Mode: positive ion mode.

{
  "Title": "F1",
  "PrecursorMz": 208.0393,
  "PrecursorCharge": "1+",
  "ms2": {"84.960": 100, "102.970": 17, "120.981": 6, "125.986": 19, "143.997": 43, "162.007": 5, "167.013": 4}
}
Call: Reads as calcium adduct ion (CaC7H10N3O2+). RT = 282 s

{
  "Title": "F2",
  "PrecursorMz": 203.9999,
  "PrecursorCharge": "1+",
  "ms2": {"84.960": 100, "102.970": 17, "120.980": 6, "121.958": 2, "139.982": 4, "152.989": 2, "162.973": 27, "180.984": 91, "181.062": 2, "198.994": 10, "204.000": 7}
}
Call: Reads as inorganic or metal-containing ion. RT = 285 s

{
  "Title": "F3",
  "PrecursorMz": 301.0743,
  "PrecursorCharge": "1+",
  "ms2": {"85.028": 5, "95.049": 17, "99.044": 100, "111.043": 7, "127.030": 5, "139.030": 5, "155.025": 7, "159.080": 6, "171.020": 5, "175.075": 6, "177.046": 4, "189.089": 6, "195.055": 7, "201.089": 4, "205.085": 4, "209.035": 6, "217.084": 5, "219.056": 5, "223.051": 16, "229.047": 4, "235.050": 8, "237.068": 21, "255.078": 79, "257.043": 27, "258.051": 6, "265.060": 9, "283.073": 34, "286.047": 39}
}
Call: By mass alone: 111.043 C6H7O2+, 99.044 C5H7O2+, 95.049 C6H7O+. RT = 285 s

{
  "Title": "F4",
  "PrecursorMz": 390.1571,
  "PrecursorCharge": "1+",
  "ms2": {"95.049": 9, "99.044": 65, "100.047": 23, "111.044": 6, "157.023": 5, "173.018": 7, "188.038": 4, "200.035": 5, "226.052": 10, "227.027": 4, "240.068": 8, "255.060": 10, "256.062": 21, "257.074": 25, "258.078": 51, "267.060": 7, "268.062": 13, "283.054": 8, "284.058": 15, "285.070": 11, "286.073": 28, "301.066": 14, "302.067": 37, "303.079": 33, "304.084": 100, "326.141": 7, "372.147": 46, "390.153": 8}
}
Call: Precursor loses H2O to 372.147. By mass alone: 111.044 C6H7O2+, 99.044 C5H7O2+, 95.049 C6H7O+. RT = 288 s

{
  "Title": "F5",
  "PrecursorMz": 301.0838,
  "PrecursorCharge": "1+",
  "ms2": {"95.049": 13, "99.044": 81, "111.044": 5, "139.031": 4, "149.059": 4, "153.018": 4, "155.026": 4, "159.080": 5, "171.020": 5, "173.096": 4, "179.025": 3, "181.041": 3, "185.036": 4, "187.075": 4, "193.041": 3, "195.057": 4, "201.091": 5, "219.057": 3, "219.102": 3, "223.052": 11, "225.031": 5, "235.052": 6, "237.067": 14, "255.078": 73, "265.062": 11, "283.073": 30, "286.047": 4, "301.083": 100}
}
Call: Precursor loses H2O to 283.073, 2 H2O to 265.062, CH2O2 to 255.078, CH2O2 + H2O to 237.067. By mass alone: 111.044 C6H7O2+, 99.044 C5H7O2+, 95.049 C6H7O+. Ranked ion formulas (unconfirmed): C13H18O6P+ (score 0.64, explains 97%); C14H18ClO5+ (score 0.30, explains 97%). Top candidate: [M+H]+ of C13H17O6P. RT = 288 s

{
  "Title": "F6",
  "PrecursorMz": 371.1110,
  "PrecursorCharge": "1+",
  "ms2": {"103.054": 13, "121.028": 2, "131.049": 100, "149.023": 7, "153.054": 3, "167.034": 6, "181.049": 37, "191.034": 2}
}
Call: Fragments: 181.049 C9H9O4+, 131.049 C9H7O+, 103.054 C8H7+. Likely formula C20H18O7 ([M+H]+, ion C20H19O7+). RT = 288 s

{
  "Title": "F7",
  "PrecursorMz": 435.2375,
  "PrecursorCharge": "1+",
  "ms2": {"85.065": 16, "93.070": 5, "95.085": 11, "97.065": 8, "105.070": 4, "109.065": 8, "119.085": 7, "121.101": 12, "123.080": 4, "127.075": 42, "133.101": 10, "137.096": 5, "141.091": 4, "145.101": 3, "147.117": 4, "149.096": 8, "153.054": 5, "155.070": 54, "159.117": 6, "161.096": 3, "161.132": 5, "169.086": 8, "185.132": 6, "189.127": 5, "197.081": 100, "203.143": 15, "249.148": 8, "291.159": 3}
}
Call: [M+H]+ of C24H34O7; probably Verrucosidinol, COc1c(C)c(C(C)(O)C(O)C(C)=CC(C)=CC2(C)OC(C)C3(C)OC23)oc(=O)c1C or a near isomer. Likely class: Pyrans. RT = 290 s.
Chance of each structure for C24H34O7 [M+H]+: Penicyrone B, COc1c(C)c(C(C)(O)C=C(C)C(O)C(C)=CC2(C)OC(C)C3(C)OC23)oc(=O)c1C (0.30); Verrucosidinol, COc1c(C)c(C(C)(O)C(O)C(C)=CC(C)=CC2(C)OC(C)C3(C)OC23)oc(=O)c1C (0.10); Methyl norpenicyrone, COc1cc(=O)oc(C(C)(O)C=C(C)C(OC)C(C)=CC2(C)OC(C)C3(C)OC23)c1C (0.07); COc1c(C)c(C(C)=CC(C)=CC(C)(O)C(O)C2(C)OC(C)C3(C)OC32)oc(=O)c1C (in silico) (0.04); none of these (0.49)

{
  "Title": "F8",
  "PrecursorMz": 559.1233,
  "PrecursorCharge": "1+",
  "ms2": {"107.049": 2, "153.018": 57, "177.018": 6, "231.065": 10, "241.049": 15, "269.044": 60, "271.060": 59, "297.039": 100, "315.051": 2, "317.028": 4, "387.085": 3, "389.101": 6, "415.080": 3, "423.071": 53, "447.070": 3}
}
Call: [M+H]+ of C30H22O11; probably Garcinia biflavonoid 1, O=C1c2c(O)cc(O)c(C3C(=O)c4c(O)cc(O)cc4OC3c3ccc(O)cc3)c2OC(c2ccc(O)cc2)C1O or a near isomer. RT = 294 s.
Chance of each structure for C30H22O11 [M+H]+: Garcinia biflavonoid 1, O=C1c2c(O)cc(O)c(C3C(=O)c4c(O)cc(O)cc4OC3c3ccc(O)cc3)c2OC(c2ccc(O)cc2)C1O (0.27); O=C1CC(c2ccc(O)c(O)c2)Oc2c1c(O)cc(O)c2C1C(=O)c2c(O)cc(O)cc2OC1c1ccc(O)cc1 (0.16); O=C1c2c(O)cc(O)cc2OC(c2ccc(O)cc2)C1c1c(O)cc2c(c1O)C(=O)C(O)(Cc1ccc(O)cc1)O2 (0.04); O=C(C(O)=Cc1ccc(O)cc1)c1c(O)cc(O)c(C2C(=O)c3c(O)cc(O)cc3OC2c2ccc(O)cc2)c1O (0.03); none of these (0.50)

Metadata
Mass spectrometer: Q Exactive
Sample: material: NIH natural product standard mixture; treatment: post-column water (control)
Project: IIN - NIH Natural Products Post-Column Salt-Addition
